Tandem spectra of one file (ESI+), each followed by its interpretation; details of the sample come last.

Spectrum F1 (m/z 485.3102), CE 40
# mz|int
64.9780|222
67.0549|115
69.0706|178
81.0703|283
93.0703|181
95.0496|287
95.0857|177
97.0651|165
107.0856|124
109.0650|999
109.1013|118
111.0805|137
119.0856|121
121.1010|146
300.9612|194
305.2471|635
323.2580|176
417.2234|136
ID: Ion formula probably C26H45O8+. The call may need more than this one scan. Estimated probability 0.50. Eluted at 6.3 min.
Annotated peaks: 323.2580: C20H35O3+; 305.2471: C20H33O2+; 121.1010: C9H13+; 119.0856: C9H11+; 111.0805: C7H11O+; 109.1013: C8H13+; 109.0650: C7H9O+; 107.0856: C8H11+; 97.0651: C6H9O+; 95.0857: C7H11+; 95.0496: C6H7O+; 93.0703: C7H9+; 81.0703: C6H9+; 69.0706: C5H9+; 67.0549: C5H7+

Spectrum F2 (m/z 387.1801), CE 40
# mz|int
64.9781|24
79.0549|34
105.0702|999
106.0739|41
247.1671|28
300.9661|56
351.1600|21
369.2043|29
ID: Tentatively Cc1ccc(C2OC3COC(c4ccc(C)cc4)OC3C(C(O)CO)O2)cc1 (C22H26O6, [M+H]+). Estimated probability 0.57. The spectrum may be mixed. Eluted at 6.3 min.
Possible structures for C22H26O6 [M+H]+ (probability): 0.57 Cc1ccc(C2OC3COC(c4ccc(C)cc4)OC3C(C(O)CO)O2)cc1; 0.43 something else
Annotated peaks: 105.0702: C8H9+

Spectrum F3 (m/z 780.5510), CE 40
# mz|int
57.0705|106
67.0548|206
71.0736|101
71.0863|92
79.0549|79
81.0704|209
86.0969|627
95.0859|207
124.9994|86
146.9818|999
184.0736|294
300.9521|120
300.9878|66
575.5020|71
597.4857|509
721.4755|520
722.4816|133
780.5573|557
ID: Likely formula C42H80NO8P ([M+Na]+, ion C42H80NNaO8P+). Estimated probability 0.88. Eluted at 6.3 min.
Annotated peaks: 780.5573: C42H80NNaO8P+ (precursor); 146.9818: C2H5NaO4P+; 95.0859: C7H11+; 86.0969: C5H12N+; 81.0704: C6H9+; 79.0549: C6H7+; 71.0863: C5H11+; 67.0548: C5H7+; 57.0705: C4H9+

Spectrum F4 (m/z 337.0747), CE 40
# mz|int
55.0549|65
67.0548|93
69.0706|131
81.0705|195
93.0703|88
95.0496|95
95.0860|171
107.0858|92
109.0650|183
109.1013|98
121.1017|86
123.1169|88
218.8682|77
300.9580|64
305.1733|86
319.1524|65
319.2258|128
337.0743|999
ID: Fragments with one fitting formula: 123.1169 C9H15+, 121.1017 C9H13+, 109.1013 C8H13+, 109.0650 C7H9O+, 107.0858 C8H11+, 95.0860 C7H11+, 95.0496 C6H7O+, 93.0703 C7H9+, 81.0705 C6H9+, 69.0706 C5H9+, 67.0548 C5H7+, 55.0549 C4H7+. Candidate ion formulas, none certain: C12H17O11+ (score 0.21, explains 77%). The spectrum may be mixed. Eluted at 6.3 min.

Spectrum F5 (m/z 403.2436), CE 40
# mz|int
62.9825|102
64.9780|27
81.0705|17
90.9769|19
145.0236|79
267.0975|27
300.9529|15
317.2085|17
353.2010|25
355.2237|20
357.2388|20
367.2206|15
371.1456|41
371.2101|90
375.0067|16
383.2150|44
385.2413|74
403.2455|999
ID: Fragments with one fitting formula: 81.0705 C6H9+. The spectrum may be mixed. Eluted at 6.3 min.

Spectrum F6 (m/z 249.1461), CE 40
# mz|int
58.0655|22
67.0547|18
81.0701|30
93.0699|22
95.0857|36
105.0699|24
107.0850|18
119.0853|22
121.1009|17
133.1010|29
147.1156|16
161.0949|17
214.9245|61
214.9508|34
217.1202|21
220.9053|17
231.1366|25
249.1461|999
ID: Composition C13H22NaO3+; not identified further. This ion alone may not settle the call. Estimated probability 0.98. Eluted at 6.3 min.
Annotated peaks: 249.1461: C13H22NaO3+ (precursor); 231.1366: C13H20NaO2+ loss of H2O; 217.1202: C12H18NaO2+ loss of CH4O; 161.0949: C9H14NaO+ loss of C4H8O2; 133.1010: C10H13+; 121.1009: C9H13+; 119.0853: C9H11+; 107.0850: C8H11+; 105.0699: C8H9+; 95.0857: C7H11+; 93.0699: C7H9+; 81.0701: C6H9+; 67.0547: C5H7+

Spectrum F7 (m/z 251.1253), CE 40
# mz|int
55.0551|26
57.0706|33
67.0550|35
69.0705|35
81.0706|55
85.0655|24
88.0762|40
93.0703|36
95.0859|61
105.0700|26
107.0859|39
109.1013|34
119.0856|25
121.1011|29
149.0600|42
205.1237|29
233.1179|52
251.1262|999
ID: Likely formula C12H20O4 ([M+Na]+, ion C12H20NaO4+). Likely class: Fatty Acyls. This scan alone may not settle the call. Estimated probability 0.88. Eluted at 6.3 min.
Annotated peaks: 251.1262: C12H20NaO4+ (precursor); 149.0600: C9H9O2+; 121.1011: C9H13+; 119.0856: C9H11+; 109.1013: C8H13+; 107.0859: C8H11+; 105.0700: C8H9+; 95.0859: C7H11+; 93.0703: C7H9+; 85.0655: C5H9O+; 81.0706: C6H9+; 69.0705: C5H9+; 67.0550: C5H7+; 57.0706: C4H9+; 55.0551: C4H7+

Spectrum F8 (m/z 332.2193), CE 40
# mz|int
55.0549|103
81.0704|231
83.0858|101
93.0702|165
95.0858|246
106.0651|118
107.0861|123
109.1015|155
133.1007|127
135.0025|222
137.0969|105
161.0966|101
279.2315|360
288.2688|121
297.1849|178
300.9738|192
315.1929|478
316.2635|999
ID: Mass differences fit NH3 to 315.1929. Fragments with one fitting formula: 137.0969 C9H13O+, 133.1007 C10H13+, 109.1015 C8H13+, 107.0861 C8H11+, 106.0651 C7H8N+, 95.0858 C7H11+, 93.0702 C7H9+, 83.0858 C6H11+, 81.0704 C6H9+, 55.0549 C4H7+. Eluted at 6.3 min.

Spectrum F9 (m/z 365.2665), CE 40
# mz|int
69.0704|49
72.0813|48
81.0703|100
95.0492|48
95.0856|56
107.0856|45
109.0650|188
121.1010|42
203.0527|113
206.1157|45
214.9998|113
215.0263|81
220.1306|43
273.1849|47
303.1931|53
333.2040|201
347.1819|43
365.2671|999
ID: Fragments with one fitting formula: 121.1010 C9H13+, 107.0856 C8H11+, 95.0856 C7H11+, 81.0703 C6H9+, 72.0813 C4H10N+, 69.0704 C5H9+. The spectrum may be mixed. Eluted at 6.3 min.

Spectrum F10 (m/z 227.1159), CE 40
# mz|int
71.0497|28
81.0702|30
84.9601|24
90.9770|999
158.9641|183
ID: Ion formula probably C12H16N2NaO+. This ion alone may not settle the call. The spectrum may be mixed. Eluted at 6.3 min.

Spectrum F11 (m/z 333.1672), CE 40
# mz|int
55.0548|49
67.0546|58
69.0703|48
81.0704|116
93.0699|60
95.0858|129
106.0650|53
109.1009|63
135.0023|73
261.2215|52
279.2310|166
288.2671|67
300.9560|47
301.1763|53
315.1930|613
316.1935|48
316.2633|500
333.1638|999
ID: Likely formula C17H26O5 ([M+Na]+, ion C17H26NaO5+). The spectrum may be mixed. Eluted at 6.3 min.

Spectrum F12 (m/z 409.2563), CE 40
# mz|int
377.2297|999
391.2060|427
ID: Ion formula probably C21H38NaO6+. This ion alone may not settle the call. Estimated probability 0.78. The spectrum may be mixed. Eluted at 6.3 min.
Annotated peaks: 377.2297: C20H34NaO5+ loss of CH4O

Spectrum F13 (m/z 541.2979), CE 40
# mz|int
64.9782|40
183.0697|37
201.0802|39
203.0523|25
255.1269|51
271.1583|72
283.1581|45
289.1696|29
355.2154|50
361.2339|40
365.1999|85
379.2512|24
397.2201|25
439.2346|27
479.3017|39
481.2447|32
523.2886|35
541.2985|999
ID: Composition C26H46NaO10+; not identified further. This scan alone may not settle the call. Eluted at 6.3 min.

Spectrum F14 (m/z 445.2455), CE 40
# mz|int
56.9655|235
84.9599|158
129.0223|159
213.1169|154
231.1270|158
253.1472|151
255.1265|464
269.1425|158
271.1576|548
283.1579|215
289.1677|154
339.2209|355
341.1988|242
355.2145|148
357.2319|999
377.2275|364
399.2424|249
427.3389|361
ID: Mass differences fit CH2O2 to 399.2424. Candidate ion formulas, none certain: C22H38ClN2O5+ (score 0.25, explains 76%). Eluted at 6.3 min.

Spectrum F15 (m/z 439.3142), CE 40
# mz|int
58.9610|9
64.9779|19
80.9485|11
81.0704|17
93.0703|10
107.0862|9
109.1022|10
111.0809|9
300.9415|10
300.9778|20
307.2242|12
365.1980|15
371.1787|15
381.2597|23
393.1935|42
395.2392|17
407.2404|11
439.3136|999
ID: Fragments with one fitting formula: 111.0809 C7H11O+, 109.1022 C8H13+, 107.0862 C8H11+, 93.0703 C7H9+, 81.0704 C6H9+. The spectrum may be mixed. Eluted at 6.3 min.

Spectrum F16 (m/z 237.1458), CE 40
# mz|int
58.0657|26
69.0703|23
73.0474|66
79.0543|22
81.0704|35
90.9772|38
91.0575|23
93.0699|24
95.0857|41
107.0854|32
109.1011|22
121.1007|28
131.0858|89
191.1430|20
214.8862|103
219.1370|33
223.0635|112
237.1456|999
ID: Ion formula probably C12H22NaO3+. This scan alone may not settle the call. Estimated probability 0.79. Eluted at 6.3 min.
Annotated peaks: 237.1456: C12H22NaO3+ (precursor); 219.1370: C12H20NaO2+ loss of H2O; 131.0858: C10H11+; 121.1007: C9H13+; 109.1011: C8H13+; 107.0854: C8H11+; 95.0857: C7H11+; 93.0699: C7H9+; 81.0704: C6H9+; 79.0543: C6H7+; 69.0703: C5H9+

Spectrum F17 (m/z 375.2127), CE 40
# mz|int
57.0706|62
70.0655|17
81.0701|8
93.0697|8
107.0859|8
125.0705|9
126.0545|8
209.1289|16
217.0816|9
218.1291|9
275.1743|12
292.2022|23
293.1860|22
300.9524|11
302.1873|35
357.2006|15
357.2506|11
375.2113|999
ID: Fragments with one fitting formula: 107.0859 C8H11+, 93.0697 C7H9+, 81.0701 C6H9+, 70.0655 C4H8N+, 57.0706 C4H9+. Eluted at 6.3 min.

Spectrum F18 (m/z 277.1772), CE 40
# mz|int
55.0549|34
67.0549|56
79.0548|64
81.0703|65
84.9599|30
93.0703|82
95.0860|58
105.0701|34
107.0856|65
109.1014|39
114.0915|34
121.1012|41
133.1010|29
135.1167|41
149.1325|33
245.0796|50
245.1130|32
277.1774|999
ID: Likely formula C15H26O3 ([M+Na]+, ion C15H26NaO3+). Estimated probability 0.82. The spectrum may be mixed. Eluted at 6.3 min.
Annotated peaks: 277.1774: C15H26NaO3+ (precursor); 149.1325: C11H17+; 135.1167: C10H15+; 133.1010: C10H13+; 121.1012: C9H13+; 109.1014: C8H13+; 107.0856: C8H11+; 105.0701: C8H9+; 95.0860: C7H11+; 93.0703: C7H9+; 81.0703: C6H9+; 79.0548: C6H7+; 67.0549: C5H7+; 55.0549: C4H7+

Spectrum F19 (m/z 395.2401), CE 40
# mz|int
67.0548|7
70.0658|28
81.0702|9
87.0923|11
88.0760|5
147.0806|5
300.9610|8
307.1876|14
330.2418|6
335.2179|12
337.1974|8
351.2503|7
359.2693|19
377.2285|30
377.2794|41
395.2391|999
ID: Mass differences fit CO2 to 351.2503. Fragments with one fitting formula: 88.0760 C4H10NO+, 87.0923 C4H11N2+, 81.0702 C6H9+, 70.0658 C4H8N+, 67.0548 C5H7+. Eluted at 6.3 min.

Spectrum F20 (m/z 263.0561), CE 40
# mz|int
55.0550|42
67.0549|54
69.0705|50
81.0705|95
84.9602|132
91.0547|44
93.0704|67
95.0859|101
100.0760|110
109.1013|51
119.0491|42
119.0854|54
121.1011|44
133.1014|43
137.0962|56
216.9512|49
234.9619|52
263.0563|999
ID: Fragments with one fitting formula: 119.0854 C9H11+, 100.0760 C5H10NO+, 93.0704 C7H9+, 91.0547 C7H7+, 67.0549 C5H7+, 55.0550 C4H7+. The spectrum may be mixed. Eluted at 6.3 min.

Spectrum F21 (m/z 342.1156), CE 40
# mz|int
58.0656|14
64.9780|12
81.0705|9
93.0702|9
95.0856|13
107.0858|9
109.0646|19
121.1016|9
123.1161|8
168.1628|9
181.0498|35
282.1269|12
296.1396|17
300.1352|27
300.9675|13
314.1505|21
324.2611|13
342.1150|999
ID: Fragments with one fitting formula: 121.1016 C9H13+, 107.0858 C8H11+, 95.0856 C7H11+, 93.0702 C7H9+, 81.0705 C6H9+, 58.0656 C3H8N+. Eluted at 6.4 min.

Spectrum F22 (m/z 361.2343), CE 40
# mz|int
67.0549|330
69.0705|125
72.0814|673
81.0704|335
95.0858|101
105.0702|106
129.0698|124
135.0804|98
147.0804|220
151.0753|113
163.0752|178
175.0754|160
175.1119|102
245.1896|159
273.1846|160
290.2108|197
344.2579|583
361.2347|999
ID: Ion formula probably C20H34NaO4+. This ion alone may not settle the call. Estimated probability 0.86. The spectrum may be mixed. Eluted at 6.4 min.
Annotated peaks: 361.2347: C20H34NaO4+ (precursor); 245.1896: C17H25O+; 175.1119: C12H15O+; 175.0754: C11H11O2+; 163.0752: C10H11O2+; 151.0753: C9H11O2+; 147.0804: C10H11O+; 135.0804: C9H11O+; 129.0698: C10H9+; 105.0702: C8H9+; 95.0858: C7H11+; 81.0704: C6H9+; 69.0705: C5H9+; 67.0549: C5H7+

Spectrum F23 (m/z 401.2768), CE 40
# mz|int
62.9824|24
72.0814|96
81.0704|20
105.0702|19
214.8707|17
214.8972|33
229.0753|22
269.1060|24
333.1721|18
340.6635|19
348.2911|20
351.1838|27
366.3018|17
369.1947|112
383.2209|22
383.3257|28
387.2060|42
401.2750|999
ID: Fragments with one fitting formula: 105.0702 C8H9+, 81.0704 C6H9+, 72.0814 C4H10N+. Eluted at 6.4 min.

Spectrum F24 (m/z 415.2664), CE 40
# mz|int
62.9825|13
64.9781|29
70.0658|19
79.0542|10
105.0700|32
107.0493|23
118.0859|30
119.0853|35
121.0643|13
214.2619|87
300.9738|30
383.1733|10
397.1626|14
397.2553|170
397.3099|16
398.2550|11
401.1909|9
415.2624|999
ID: Fragments with one fitting formula: 119.0853 C9H11+, 118.0859 C5H12NO2+, 105.0700 C8H9+, 79.0542 C6H7+, 70.0658 C4H8N+. Eluted at 6.4 min.

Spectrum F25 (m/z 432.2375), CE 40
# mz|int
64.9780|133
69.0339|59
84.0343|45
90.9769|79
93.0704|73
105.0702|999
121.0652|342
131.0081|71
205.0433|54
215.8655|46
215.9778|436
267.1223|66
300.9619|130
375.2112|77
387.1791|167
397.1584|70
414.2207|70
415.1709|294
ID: Fragments with one fitting formula: 121.0652 C8H9O+, 105.0702 C8H9+, 93.0704 C7H9+, 69.0339 C4H5O+. Eluted at 6.4 min.

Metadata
Species: Triticum aestivum
MS platform: Thermo Q Exactive HF-X Orbitrap
Sample: material: grain; strain: Zhengmai 7698; extract: 80% methanol; method: positive polarity, C18; sample source: wheat grains; cultivar: ZM7698
Title: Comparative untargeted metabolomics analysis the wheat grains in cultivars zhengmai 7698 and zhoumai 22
